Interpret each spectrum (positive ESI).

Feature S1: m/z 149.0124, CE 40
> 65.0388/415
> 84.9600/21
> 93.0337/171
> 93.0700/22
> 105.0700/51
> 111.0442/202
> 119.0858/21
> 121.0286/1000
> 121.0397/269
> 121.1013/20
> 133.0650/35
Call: Not annotated. The spectrum may be mixed. Retention 10.6 min.

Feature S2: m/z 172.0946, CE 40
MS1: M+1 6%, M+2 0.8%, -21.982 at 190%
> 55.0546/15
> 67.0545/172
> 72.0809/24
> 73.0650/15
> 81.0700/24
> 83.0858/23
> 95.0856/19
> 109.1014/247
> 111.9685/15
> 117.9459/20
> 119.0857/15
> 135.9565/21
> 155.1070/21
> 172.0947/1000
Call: No confident match or formula. Retention 10.6 min.

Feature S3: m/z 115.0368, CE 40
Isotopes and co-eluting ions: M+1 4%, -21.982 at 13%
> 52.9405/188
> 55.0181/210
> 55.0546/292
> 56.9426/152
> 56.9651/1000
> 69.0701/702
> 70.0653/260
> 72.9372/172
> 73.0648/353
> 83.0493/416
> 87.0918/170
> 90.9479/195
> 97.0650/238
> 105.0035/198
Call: No annotation. Retention 10.7 min.

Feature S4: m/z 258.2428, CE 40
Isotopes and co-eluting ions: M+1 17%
> 57.0702/30 C4H9+
> 71.0857/18 C5H11+
> 90.0550/11
> 198.2220/397 C13H28N+ (C2H4O2 lost)
> 226.1806/8
> 258.2428/1000 C15H32NO2+ (precursor)
Call: Tentatively 3-(dodecylamino)propanoic acid, CCCCCCCCCCCCNCCC(=O)O or a related isomer (C15H31NO2, [M+H]+). Likely class: Carboxylic acids and derivatives. (p = 0.52). Retention 10.7 min.
Possible structures for C15H31NO2 [M+H]+ (probability): 3-(dodecylamino)propanoic acid, CCCCCCCCCCCCNCCC(=O)O 52% | none of these 48%

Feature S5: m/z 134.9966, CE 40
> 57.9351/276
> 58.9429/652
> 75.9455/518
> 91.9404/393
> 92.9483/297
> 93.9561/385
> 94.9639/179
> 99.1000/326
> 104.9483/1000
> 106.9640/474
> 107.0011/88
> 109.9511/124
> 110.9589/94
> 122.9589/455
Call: Reads as inorganic or metal-containing ion. (p = 0.80) The spectrum may be mixed. Retention 10.6 min.

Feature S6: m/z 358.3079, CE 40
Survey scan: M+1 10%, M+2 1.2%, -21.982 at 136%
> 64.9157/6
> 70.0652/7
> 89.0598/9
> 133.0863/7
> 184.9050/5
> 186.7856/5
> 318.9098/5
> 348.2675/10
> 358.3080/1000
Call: The ion is C22H41NNaO+. Another ion of the same compound would help confirm this. Retention 10.1 min.

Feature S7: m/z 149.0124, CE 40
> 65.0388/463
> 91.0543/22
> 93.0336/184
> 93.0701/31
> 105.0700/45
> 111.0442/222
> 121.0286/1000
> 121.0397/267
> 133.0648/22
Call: Unknown. The spectrum may be mixed. Retention 10.1 min.

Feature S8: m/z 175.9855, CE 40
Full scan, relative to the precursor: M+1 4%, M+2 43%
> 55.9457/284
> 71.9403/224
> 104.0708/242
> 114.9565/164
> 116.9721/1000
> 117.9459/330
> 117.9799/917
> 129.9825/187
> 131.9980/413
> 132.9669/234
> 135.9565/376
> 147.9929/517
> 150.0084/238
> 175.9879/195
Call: Reads as inorganic or metal-containing ion. (p = 0.80). Retention 10.4 min.

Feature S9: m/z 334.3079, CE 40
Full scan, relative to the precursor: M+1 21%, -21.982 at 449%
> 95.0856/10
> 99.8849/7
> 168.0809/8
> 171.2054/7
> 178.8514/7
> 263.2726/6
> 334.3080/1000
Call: The ion is C20H41NNaO+. Another ion of the same compound would help confirm this. Retention 10.2 min.

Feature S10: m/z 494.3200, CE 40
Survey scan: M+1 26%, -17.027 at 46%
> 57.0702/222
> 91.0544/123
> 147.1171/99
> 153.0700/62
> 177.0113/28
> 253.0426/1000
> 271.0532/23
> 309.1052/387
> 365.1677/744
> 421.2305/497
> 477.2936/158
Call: Tentative formulas, best first: C30H44N3OS+ (score 0.35, explains 92%); C24H45N3NaO6+ (score 0.16, explains 94%). Neutral losses: NH3 to 477.2936. Retention 10.3 min.

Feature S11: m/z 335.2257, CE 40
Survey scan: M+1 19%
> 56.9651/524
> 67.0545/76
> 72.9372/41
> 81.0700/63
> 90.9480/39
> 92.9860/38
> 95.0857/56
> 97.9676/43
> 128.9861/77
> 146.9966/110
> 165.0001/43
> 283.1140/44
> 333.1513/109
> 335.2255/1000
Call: Unassigned. Retention 10.2 min.

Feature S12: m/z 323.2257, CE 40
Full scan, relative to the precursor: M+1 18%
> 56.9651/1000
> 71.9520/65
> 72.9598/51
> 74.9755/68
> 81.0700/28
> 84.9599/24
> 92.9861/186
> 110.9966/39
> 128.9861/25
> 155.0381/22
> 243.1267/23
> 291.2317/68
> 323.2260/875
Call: Reads as calcium adduct ion (CaC18H35O2+). (p = 0.52). Retention 10.3 min.

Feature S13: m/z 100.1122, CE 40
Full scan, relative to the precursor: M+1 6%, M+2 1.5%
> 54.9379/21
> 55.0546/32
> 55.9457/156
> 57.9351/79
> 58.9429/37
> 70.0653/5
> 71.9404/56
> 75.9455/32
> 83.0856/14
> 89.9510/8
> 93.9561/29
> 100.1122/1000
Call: The ion is C6H14N+. Retention 10.5 min.

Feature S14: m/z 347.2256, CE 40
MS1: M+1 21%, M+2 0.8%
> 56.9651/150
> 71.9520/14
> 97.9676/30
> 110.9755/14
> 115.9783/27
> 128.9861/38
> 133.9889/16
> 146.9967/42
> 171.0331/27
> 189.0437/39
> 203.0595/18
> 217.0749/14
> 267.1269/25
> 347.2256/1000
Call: Reads as calcium adduct ion (CaC17H38NOCl+). (p = 0.54). Retention 10.1 min.

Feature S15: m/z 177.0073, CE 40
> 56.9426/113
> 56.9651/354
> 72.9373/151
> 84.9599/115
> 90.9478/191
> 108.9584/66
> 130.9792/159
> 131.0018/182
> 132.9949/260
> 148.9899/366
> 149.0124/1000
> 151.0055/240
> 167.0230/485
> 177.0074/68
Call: Reads as calcium adduct ion (CaC5H8NO2Na+). (p = 0.93) The spectrum may be mixed. Retention 10.7 min.

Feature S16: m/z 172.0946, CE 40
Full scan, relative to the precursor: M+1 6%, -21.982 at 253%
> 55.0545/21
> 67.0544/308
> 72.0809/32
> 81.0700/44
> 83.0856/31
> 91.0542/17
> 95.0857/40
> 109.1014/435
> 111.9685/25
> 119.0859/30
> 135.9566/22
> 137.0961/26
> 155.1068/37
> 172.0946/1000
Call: Unknown. Retention 10.1 min.

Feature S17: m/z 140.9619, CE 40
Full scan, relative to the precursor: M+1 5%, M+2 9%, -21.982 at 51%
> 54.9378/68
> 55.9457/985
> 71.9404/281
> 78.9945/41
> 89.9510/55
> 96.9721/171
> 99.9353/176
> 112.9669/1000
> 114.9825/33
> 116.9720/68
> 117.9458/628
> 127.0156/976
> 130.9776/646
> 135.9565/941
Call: Reads as inorganic or metal-containing ion. (p = 0.80). Retention 10.7 min.

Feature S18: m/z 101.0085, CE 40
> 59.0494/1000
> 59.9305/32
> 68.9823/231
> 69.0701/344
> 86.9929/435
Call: Reads as magnesium adduct ion (MgC2H5O3+). A better scan would help confirm this. (p = 0.74) The spectrum may be mixed. Retention 10.5 min.

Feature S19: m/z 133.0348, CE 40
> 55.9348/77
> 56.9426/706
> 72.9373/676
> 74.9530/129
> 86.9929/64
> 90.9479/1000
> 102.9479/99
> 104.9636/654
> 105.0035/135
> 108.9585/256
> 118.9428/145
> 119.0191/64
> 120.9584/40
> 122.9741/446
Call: Reads as inorganic or metal-containing ion. (p = 0.80) The spectrum may be mixed. Retention 10.9 min.

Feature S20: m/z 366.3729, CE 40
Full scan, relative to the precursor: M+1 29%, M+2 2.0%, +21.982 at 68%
> 55.0546/154 C4H7+
> 57.0702/221 C4H9+
> 69.0701/314 C5H9+
> 71.0857/142 C5H11+
> 81.0701/185 C6H9+
> 83.0857/301 C6H11+
> 95.0857/183 C7H11+
> 97.1013/258 C7H13+
> 109.1014/121 C8H13+
> 111.1170/119 C8H15+
> 331.3358/218 C24H43+ (H2O + NH3 lost)
> 338.2366/178
> 349.3465/389 C24H45O+ (NH3 lost)
> 366.3730/1000 C24H48NO+ (precursor)
Call: Ion C24H48NO+, likely [M+H]+ of C24H47NO; structure open. Likely class: Fatty Acyls. (p = 0.95). Retention 10.7 min.

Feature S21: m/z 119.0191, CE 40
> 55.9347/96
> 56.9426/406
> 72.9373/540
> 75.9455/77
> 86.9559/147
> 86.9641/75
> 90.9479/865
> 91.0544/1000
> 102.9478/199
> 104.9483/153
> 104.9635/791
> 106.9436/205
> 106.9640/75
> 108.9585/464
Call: Reads as inorganic or metal-containing ion. (p = 0.80) The spectrum may be mixed. Retention 10.7 min.

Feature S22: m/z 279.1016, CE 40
> 149.0235/1000 C8H5O3+
> 152.0622/60
> 165.0701/78 C13H9+
> 167.0858/547 C13H11+
> 177.0701/161 C14H9+
> 178.0779/189 C14H10+•
> 179.0858/84 C14H11+
> 194.0731/55
> 195.0807/369 C14H11O+ (C4H4O2 lost)
> 205.0650/72 C15H9O+ (C3H6O2 lost)
> 219.0572/79
> 223.0755/555 C15H11O2+ (C3H4O lost)
> 233.0598/121 C16H9O2+ (C2H6O lost)
> 251.0703/569 C16H11O3+ (C2H4 lost)
Call: Tentatively 2-ethoxy-3-phenylnaphthalene-1,4-dione, CCOC1=C(c2ccccc2)C(=O)c2ccccc2C1=O or a related isomer (C18H14O3, [M+H]+). (p = 0.51) The spectrum may be mixed. Retention 10.3 min.
Possible structures (probability): 2-ethoxy-3-phenylnaphthalene-1,4-dione, CCOC1=C(c2ccccc2)C(=O)c2ccccc2C1=O as [M+H]+ 49% | 2-ethoxy-6-phenylnaphthalene-1,4-dione, CCOC1=CC(=O)c2cc(-c3ccccc3)ccc2C1=O as [M+H]+ 7% | ethyl 2-[3-(2-hydroxyphenyl)prop-2-enoyl]benzoate, CCOC(=O)c1ccccc1C(=O)C=Cc1ccccc1O as [M+H-H2O]+ 4% | CCOC1=C(c2ccccc2)C(=O)C(=O)c2ccccc21 as [M+H]+ (in silico) 3% | none of these 37%

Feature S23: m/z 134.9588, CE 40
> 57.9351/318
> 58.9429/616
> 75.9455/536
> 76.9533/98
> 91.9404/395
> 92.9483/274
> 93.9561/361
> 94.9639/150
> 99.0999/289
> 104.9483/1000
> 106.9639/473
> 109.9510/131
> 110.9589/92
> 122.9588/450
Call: Reads as inorganic or metal-containing ion. (p = 0.80) The spectrum may be mixed. Retention 10.8 min.

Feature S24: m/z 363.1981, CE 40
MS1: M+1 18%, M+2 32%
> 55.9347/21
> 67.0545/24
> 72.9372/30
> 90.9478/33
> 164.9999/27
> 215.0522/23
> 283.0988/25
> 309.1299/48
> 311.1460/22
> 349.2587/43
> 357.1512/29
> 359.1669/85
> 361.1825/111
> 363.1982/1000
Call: Unassigned. Retention 10.1 min.

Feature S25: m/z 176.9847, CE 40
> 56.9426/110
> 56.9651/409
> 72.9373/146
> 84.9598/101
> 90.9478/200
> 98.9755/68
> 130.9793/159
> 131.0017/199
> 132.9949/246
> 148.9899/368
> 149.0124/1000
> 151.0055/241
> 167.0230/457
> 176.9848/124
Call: Reads as metal adduct ion. (p = 0.56) The spectrum may be mixed. Retention 10.8 min.

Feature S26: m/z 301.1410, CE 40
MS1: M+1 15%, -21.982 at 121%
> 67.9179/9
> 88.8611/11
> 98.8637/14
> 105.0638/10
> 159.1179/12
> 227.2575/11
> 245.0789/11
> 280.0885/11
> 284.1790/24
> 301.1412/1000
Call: Tentative composition C16H22NaO4+. Retention 10.2 min.

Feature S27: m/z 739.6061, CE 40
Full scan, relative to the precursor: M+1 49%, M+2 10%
> 381.2975/1000 C21H42NaO4+
Call: Probably MG 18:0, C21H42O4, as [2M+Na]+. Another ion of the same compound would help confirm this. (p = 0.70). Retention 10.1 min.

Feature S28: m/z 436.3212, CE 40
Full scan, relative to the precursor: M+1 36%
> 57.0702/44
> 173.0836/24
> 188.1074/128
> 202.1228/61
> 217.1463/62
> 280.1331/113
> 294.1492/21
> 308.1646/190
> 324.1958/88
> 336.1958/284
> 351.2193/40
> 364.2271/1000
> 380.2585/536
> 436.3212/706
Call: Tentative formulas, best first: C29H42NO2+ (score 0.89, explains 96%). Assuming C29H42NO2+: fragment formulas: 380.2585 C25H34NO2+, 364.2271 C24H30NO2+, 336.1958 C22H26NO2+, 324.1958 C21H26NO2+, 308.1646 C20H22NO2+, 280.1331 C18H18NO2+, 202.1228 C13H16NO+, 188.1074 C12H14NO+, 57.0702 C4H9+. Neutral losses: C4H8 to 380.2585. Retention 10.2 min.

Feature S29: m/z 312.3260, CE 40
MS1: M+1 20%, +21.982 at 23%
> 57.0702/49 C4H9+
> 60.0447/168 C2H6NO+
> 71.0857/29 C5H11+
> 78.0791/6
> 78.0821/6
> 85.1012/10 C6H13+
> 312.3259/1000 C20H42NO+ (precursor)
Call: Tentatively N-octadecylacetamide, CCCCCCCCCCCCCCCCCCNC(C)=O or a related isomer (C20H41NO, [M+H]+). (p = 0.69). Retention 10.2 min.
Possible structures for C20H41NO [M+H]+ (probability): N-octadecylacetamide, CCCCCCCCCCCCCCCCCCNC(C)=O 69% | none of these 31%

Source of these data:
Sample origin: Mus musculus
Mass spectrometer: Thermo Q Exactive HF hybrid Orbitrap
Treatment: cold exposure 4 C
Time: 2 days
Method: positive mode, BEH C18
Genotype: wild type
Material: brown adipose tissue
Study: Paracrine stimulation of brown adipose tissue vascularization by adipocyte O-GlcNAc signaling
